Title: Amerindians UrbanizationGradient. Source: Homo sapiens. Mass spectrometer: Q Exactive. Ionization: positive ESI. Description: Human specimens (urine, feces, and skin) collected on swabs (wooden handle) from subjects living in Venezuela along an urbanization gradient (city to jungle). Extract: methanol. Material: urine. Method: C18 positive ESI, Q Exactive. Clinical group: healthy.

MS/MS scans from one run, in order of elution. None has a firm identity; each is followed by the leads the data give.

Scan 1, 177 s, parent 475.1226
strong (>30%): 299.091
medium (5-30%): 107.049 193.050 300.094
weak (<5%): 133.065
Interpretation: Likely formula C23H22O11 ([M+H]+, ion C23H23O11+). Confidence 0.73.
Assigned peaks: 107.049 C7H7O+ | 193.050 C10H9O4+ | 299.091 C17H15O5+

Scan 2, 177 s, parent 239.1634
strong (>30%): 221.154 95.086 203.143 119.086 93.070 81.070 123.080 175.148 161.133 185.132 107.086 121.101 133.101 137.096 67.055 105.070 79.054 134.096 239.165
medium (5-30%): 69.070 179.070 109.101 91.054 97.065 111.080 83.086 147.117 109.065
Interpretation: Neutral losses: H2O to 221.154, 2 H2O to 203.143, 3 H2O to 185.132, CH2O2 + H2O to 175.148. By mass alone: 161.133 C12H17+, 147.117 C11H15+, 137.096 C9H13O+, 133.101 C10H13+, 123.080 C8H11O+, 121.101 C9H13+, 119.086 C9H11+, 111.080 C7H11O+, 109.101 C8H13+, 109.065 C7H9O+, 107.086 C8H11+, 105.070 C8H9+, 97.065 C6H9O+, 95.086 C7H11+, 93.070 C7H9+, 91.054 C7H7+, 83.086 C6H11+, 81.070 C6H9+, 79.054 C6H7+, 69.070 C5H9+, 67.055 C5H7+. No formula scored well. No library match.

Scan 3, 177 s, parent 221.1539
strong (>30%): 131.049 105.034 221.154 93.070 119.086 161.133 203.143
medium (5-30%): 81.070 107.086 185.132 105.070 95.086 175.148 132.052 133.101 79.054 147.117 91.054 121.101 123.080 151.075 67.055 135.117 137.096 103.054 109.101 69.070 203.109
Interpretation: Ion formula C14H21O2+; adduct and structure open. Confidence 1.00.
Assigned peaks: 67.055 C5H7+ | 69.070 C5H9+ | 79.054 C6H7+ | 81.070 C6H9+ | 91.054 C7H7+ | 93.070 C7H9+ | 95.086 C7H11+ | 103.054 C8H7+ | 105.034 C7H5O+ | 105.070 C8H9+ | 107.086 C8H11+ | 109.101 C8H13+ | 119.086 C9H11+ | 121.101 C9H13+ | 123.080 C8H11O+ (loss of C6H10O) | 133.101 C10H13+ (loss of C4H8O2) | 135.117 C10H15+ (loss of C4H6O2) | 137.096 C9H13O+ (loss of C5H8O) | 147.117 C11H15+ (loss of C3H6O2) | 151.075 C9H11O2+ (loss of C5H10) | 161.133 C12H17+ (loss of C2H4O2) | 175.148 C13H19+ (loss of CH2O2) | 185.132 C14H17+ (loss of 2 H2O) | 203.143 C14H19O+ (loss of H2O) | 221.154 precursor

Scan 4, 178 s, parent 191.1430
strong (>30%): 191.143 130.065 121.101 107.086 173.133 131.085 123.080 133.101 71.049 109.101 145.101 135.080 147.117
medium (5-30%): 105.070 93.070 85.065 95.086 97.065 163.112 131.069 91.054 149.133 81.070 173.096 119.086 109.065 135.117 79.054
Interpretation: Ion formula C13H19O+; adduct and structure open. Confidence 1.00.
Assigned peaks: 71.049 C4H7O+ | 79.054 C6H7+ | 81.070 C6H9+ | 85.065 C5H9O+ | 91.054 C7H7+ | 93.070 C7H9+ (loss of C6H10O) | 95.086 C7H11+ (loss of C6H8O) | 97.065 C6H9O+ (loss of C7H10) | 105.070 C8H9+ (loss of C5H10O) | 107.086 C8H11+ (loss of C5H8O) | 109.065 C7H9O+ (loss of C6H10) | 109.101 C8H13+ (loss of C5H6O) | 119.086 C9H11+ (loss of C4H8O) | 121.101 C9H13+ (loss of C4H6O) | 123.080 C8H11O+ (loss of C5H8) | 131.085 C10H11+ (loss of C3H8O) | 133.101 C10H13+ (loss of C3H6O) | 135.080 C9H11O+ (loss of C4H8) | 135.117 C10H15+ (loss of C3H4O) | 145.101 C11H13+ (loss of C2H6O) | 147.117 C11H15+ (loss of C2H4O) | 149.133 C11H17+ (loss of C2H2O) | 163.112 C11H15O+ (loss of C2H4) | 173.133 C13H17+ (loss of H2O) | 191.143 precursor

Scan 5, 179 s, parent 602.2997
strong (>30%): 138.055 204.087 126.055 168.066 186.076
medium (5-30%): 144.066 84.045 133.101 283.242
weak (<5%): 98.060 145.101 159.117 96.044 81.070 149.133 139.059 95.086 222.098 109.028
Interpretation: Best ion formula, uncertain: C29H48NO10S+. Confidence 0.61.
Assigned peaks: 84.045 C4H6NO+ | 98.060 C5H8NO+ | 126.055 C6H8NO2+ | 133.101 C10H13+ | 138.055 C7H8NO2+ | 144.066 C6H10NO3+ | 168.066 C8H10NO3+ | 186.076 C8H12NO4+ | 204.087 C8H14NO5+ | 283.242 C21H31+

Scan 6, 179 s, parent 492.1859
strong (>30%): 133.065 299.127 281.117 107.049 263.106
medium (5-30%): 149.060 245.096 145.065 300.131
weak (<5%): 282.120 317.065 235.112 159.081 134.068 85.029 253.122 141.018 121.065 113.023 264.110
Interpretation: [M+NH4]+ of C24H26O10; a weak lead is Enterolactone 3''-glucuronide, O=C1OCC(Cc2cccc(OC3OC(C(=O)O)C(O)C(O)C3O)c2)C1Cc1cccc(O)c1 or something close to it. Likely class: Lignan glycosides. Confidence 0.52.
Assigned peaks: 107.049 C7H7O+ | 133.065 C9H9O+ | 145.065 C10H9O+ | 149.060 C9H9O2+ | 235.112 C17H15O+ | 245.096 C18H13O+ | 263.106 C18H15O2+ | 281.117 C18H17O3+ | 299.127 C18H19O4+ | 317.065 C16H13O7+
Chance of each structure for C24H26O10 [M+NH4]+: 0.26 Enterolactone 3''-glucuronide, O=C1OCC(Cc2cccc(OC3OC(C(=O)O)C(O)C(O)C3O)c2)C1Cc1cccc(O)c1 | 0.24 Enterolactone 3'-glucuronide, O=C1OCC(Cc2cccc(O)c2)C1Cc1cccc(OC2OC(C(=O)O)C(O)C(O)C2O)c1 | 0.50 none of these

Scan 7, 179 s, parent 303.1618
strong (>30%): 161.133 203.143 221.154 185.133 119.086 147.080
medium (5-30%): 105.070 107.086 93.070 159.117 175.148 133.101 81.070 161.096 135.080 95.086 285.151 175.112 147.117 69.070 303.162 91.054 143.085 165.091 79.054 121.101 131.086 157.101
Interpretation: Neutral losses: H2O to 285.151. Ranked ion formulas (unconfirmed): C15H27O4S+, score 0.86. If right, neutral C15H26O4S, [M+H]+. Assuming C15H27O4S+: fragment formulas: 285.151 C15H25O3S+, 221.154 C14H21O2+, 203.143 C14H19O+, 185.133 C14H17+, 175.148 C13H19+, 175.112 C12H15O+, 165.091 C10H13O2+, 161.133 C12H17+, 161.096 C11H13O+, 159.117 C12H15+, 157.101 C12H13+, 147.117 C11H15+, 147.080 C10H11O+, 143.085 C11H11+, 135.080 C9H11O+, 133.101 C10H13+, 131.086 C10H11+, 121.101 C9H13+, 119.086 C9H11+, 107.086 C8H11+, 105.070 C8H9+, 95.086 C7H11+, 93.070 C7H9+, 91.054 C7H7+, 81.070 C6H9+, 79.054 C6H7+, 69.070 C5H9+. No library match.

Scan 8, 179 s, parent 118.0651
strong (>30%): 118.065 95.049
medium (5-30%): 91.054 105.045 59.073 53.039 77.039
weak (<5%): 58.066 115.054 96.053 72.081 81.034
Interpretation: Ion formula C8H8N+; adduct and structure open.

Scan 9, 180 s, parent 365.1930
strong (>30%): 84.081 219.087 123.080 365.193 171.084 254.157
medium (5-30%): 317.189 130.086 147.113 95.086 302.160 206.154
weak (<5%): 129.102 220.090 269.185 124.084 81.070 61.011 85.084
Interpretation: Neutral losses: CH4S to 317.189. Ranked ion formulas (unconfirmed): C16H33N2O3S2+, score 0.81; C16H25N6O4+, score 0.11. If right, neutral C16H32N2O3S2, [M+H]+. Assuming C16H33N2O3S2+: main product ions: 317.189 C15H29N2O3S+, 302.160 C15H28NOS2+, 254.157 C14H24NOS+, 219.087 C10H19OS2+, 206.154 C13H20NO+, 171.084 C9H15OS+, 147.113 C6H15N2O2+, 130.086 C6H12NO2+, 129.102 C6H13N2O+, 123.080 C8H11O+, 95.086 C7H11+, 84.081 C5H10N+. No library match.

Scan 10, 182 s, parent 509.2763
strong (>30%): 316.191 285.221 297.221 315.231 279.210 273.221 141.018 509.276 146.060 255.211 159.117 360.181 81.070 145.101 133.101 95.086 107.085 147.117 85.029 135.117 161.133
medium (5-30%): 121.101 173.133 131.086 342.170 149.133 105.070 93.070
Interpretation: By mass alone: 173.133 C13H17+, 161.133 C12H17+, 159.117 C12H15+, 149.133 C11H17+, 147.117 C11H15+, 145.101 C11H13+, 135.117 C10H15+, 133.101 C10H13+, 131.086 C10H11+, 121.101 C9H13+, 107.085 C8H11+, 105.070 C8H9+, 95.086 C7H11+, 93.070 C7H9+, 85.029 C4H5O2+, 81.070 C6H9+. Ranked ion formulas (unconfirmed): C28H37N4O5+, score 0.12. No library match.

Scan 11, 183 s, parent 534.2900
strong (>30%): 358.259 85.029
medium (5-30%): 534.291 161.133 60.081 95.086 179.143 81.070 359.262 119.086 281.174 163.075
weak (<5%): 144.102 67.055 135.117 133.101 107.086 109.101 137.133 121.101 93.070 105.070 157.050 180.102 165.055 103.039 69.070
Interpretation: Likely formula C25H43NO11 ([M+H]+, ion C25H44NO11+). Likely class: Fatty Acyls. Confidence 0.88.
Assigned peaks: 60.081 C3H10N+ | 67.055 C5H7+ | 81.070 C6H9+ | 85.029 C4H5O2+ | 95.086 C7H11+ | 119.086 C9H11+ | 133.101 C10H13+ | 135.117 C10H15+ | 144.102 C7H14NO2+ | 161.133 C12H17+ | 163.075 C10H11O2+ | 179.143 C12H19O+ | 281.174 C16H25O4+ | 358.259 C19H36NO5+ | 534.291 precursor

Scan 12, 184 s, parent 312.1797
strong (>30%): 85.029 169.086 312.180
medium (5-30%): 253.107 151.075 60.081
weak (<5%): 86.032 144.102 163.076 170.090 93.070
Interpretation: Best ion formula, uncertain: C16H26NO5+. Confidence 0.51.
Assigned peaks: 60.081 C3H10N+ | 85.029 C4H5O2+ | 151.075 C9H11O2+ | 169.086 C9H13O3+ | 253.107 C13H17O5+ (loss of C3H9N) | 312.180 precursor

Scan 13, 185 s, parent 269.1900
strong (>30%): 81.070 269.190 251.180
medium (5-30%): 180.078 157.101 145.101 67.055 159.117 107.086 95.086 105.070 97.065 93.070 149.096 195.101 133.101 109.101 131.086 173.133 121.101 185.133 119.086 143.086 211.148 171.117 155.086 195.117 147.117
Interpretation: Neutral losses: H2O to 251.180. By mass alone: 173.133 C13H17+, 171.117 C13H15+, 159.117 C12H15+, 157.101 C12H13+, 155.086 C12H11+, 149.096 C10H13O+, 147.117 C11H15+, 145.101 C11H13+, 143.086 C11H11+, 133.101 C10H13+, 131.086 C10H11+, 121.101 C9H13+, 119.086 C9H11+, 109.101 C8H13+, 107.086 C8H11+, 105.070 C8H9+, 97.065 C6H9O+, 95.086 C7H11+, 93.070 C7H9+, 81.070 C6H9+, 67.055 C5H7+. No formula scored well. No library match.

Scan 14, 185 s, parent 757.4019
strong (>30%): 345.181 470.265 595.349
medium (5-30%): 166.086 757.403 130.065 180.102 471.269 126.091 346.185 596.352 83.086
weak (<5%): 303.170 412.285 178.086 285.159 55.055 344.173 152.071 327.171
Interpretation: Best ion formula, uncertain: C39H57N4O11+. Confidence 0.51.
Assigned peaks: 83.086 C6H11+ | 126.091 C7H12NO+ | 130.065 C9H8N+ | 166.086 C9H12NO2+ | 180.102 C10H14NO2+ | 345.181 C19H25N2O4+ | 470.265 C26H36N3O5+ | 595.349 C33H47N4O6+ | 757.403 precursor

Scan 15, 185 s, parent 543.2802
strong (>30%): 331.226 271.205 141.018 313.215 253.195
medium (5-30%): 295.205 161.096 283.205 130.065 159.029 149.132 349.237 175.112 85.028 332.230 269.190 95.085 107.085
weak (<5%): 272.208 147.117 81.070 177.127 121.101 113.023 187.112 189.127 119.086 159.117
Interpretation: [M+H]+ of C27H42O11; a weak lead is Cortolone-3-glucuronide, CC12CC(OC3OC(C(=O)O)C(O)C(O)C3O)CCC1CCC1C2C(=O)CC2(C)C1CCC2(O)C(O)CO or something close to it. Likely class: Steroids and steroid derivatives. Confidence 0.51.
Assigned peaks: 81.070 C6H9+ | 85.028 C4H5O2+ | 95.085 C7H11+ | 107.085 C8H11+ | 113.023 C5H5O3+ | 119.086 C9H11+ | 121.101 C9H13+ | 141.018 C6H5O4+ | 147.117 C11H15+ | 149.132 C11H17+ | 159.029 C6H7O5+ | 159.117 C12H15+ | 161.096 C11H13O+ | 175.112 C12H15O+ | 177.127 C12H17O+ | 187.112 C13H15O+ | 189.127 C13H17O+ | 253.195 C19H25+ | 269.190 C19H25O+ | 271.205 C19H27O+ | 283.205 C20H27O+ | 295.205 C21H27O+ | 313.215 C21H29O2+ | 331.226 C21H31O3+ | 349.237 C21H33O4+
Chance of each structure for C27H42O11 [M+H]+: 0.23 CC12CCC(OC3OC(C(=O)O)C(O)C(O)C3O)CC1CCC1C2C(=O)CC2(C)C1CCC2(O)C(O)CO | 0.13 Cortolone-3-glucuronide, CC12CC(OC3OC(C(=O)O)C(O)C(O)C3O)CCC1CCC1C2C(=O)CC2(C)C1CCC2(O)C(O)CO | 0.05 CC12CCC(O)CC1CCC1C2C(O)CC2(C)C1CCC2(O)C(=O)COC1OC(C(=O)O)C(O)C(O)C1O | 0.59 none of these

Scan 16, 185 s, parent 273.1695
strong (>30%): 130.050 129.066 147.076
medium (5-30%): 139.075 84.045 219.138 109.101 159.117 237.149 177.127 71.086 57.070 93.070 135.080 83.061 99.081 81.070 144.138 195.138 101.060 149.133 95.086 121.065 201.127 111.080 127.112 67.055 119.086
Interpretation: Likely formula C14H24O5 ([M+H]+, ion C14H25O5+). This scan alone may not settle the call. Confidence 0.82.
Assigned peaks: 57.070 C4H9+ | 67.055 C5H7+ | 71.086 C5H11+ | 81.070 C6H9+ | 93.070 C7H9+ | 95.086 C7H11+ | 99.081 C6H11O+ | 101.060 C5H9O2+ | 109.101 C8H13+ | 111.080 C7H11O+ | 119.086 C9H11+ | 121.065 C8H9O+ | 127.112 C8H15O+ | 135.080 C9H11O+ | 139.075 C8H11O2+ | 149.133 C11H17+ | 159.117 C12H15+ | 177.127 C12H17O+ (loss of C2H8O4) | 195.138 C12H19O2+ (loss of C2H6O3) | 201.127 C14H17O+ (loss of H8O4) | 219.138 C14H19O2+ (loss of 3 H2O) | 237.149 C14H21O3+ (loss of 2 H2O)
Chance of each structure for C14H24O5 [M+H]+: 0.31 8-[5-(carboxymethyl)oxolan-2-yl]octanoic acid, O=C(O)CCCCCCCC1CCC(CC(=O)O)O1 | 0.69 none of these

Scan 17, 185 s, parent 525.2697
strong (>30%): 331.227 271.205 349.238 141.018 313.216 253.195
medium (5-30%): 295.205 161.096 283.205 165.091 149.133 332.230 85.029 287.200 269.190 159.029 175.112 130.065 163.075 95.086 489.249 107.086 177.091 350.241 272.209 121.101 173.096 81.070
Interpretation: Best ion formula, uncertain: C27H41O10+. Likely class: Steroids and steroid derivatives. Confidence 0.81.
Assigned peaks: 81.070 C6H9+ | 85.029 C4H5O2+ | 95.086 C7H11+ | 107.086 C8H11+ | 121.101 C9H13+ | 141.018 C6H5O4+ | 149.133 C11H17+ | 159.029 C6H7O5+ | 161.096 C11H13O+ | 163.075 C10H11O2+ | 165.091 C10H13O2+ | 173.096 C12H13O+ | 175.112 C12H15O+ | 177.091 C11H13O2+ | 253.195 C19H25+ | 269.190 C19H25O+ | 271.205 C19H27O+ | 283.205 C20H27O+ | 287.200 C19H27O2+ | 295.205 C21H27O+ | 313.216 C21H29O2+ | 331.227 C21H31O3+ | 349.238 C21H33O4+ | 489.249 C27H37O8+ (loss of 2 H2O)

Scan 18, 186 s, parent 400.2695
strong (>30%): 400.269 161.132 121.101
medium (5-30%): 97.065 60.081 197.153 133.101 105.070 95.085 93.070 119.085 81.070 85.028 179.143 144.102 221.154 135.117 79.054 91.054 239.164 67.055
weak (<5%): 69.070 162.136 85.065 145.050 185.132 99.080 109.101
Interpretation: Tentatively the lipid CAR 14:2;O2 (C21H37NO6, [M+H]+). Confidence 0.59.
Assigned peaks: 60.081 C3H10N+ | 67.055 C5H7+ | 79.054 C6H7+ | 81.070 C6H9+ | 85.028 C4H5O2+ | 91.054 C7H7+ | 93.070 C7H9+ | 95.085 C7H11+ | 97.065 C6H9O+ | 105.070 C8H9+ | 119.085 C9H11+ | 121.101 C9H13+ | 133.101 C10H13+ | 135.117 C10H15+ | 144.102 C7H14NO2+ | 161.132 C12H17+ | 179.143 C12H19O+ | 197.153 C12H21O2+ | 221.154 C14H21O2+ | 239.164 C14H23O3+ | 400.269 precursor

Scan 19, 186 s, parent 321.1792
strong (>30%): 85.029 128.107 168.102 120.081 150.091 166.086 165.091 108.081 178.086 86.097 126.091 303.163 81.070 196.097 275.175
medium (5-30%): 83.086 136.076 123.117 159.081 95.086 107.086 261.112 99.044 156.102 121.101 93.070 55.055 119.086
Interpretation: Best ion formula, uncertain: C17H25N2O4+. This scan alone may not settle the call. Confidence 0.66.
Assigned peaks: 55.055 C4H7+ | 81.070 C6H9+ | 83.086 C6H11+ | 85.029 C4H5O2+ | 86.097 C5H12N+ | 93.070 C7H9+ | 95.086 C7H11+ | 99.044 C5H7O2+ | 107.086 C8H11+ | 108.081 C7H10N+ | 119.086 C9H11+ | 120.081 C8H10N+ | 121.101 C9H13+ | 123.117 C9H15+ | 126.091 C7H12NO+ | 128.107 C7H14NO+ | 136.076 C8H10NO+ | 150.091 C9H12NO+ | 156.102 C8H14NO2+ | 159.081 C11H11O+ | 165.091 C10H13O2+ | 166.086 C9H12NO2+ | 168.102 C9H14NO2+ | 178.086 C10H12NO2+ | 196.097 C10H14NO3+ | 261.112 C15H17O4+ (loss of C2H8N2) | 275.175 C16H23N2O2+ (loss of CH2O2)
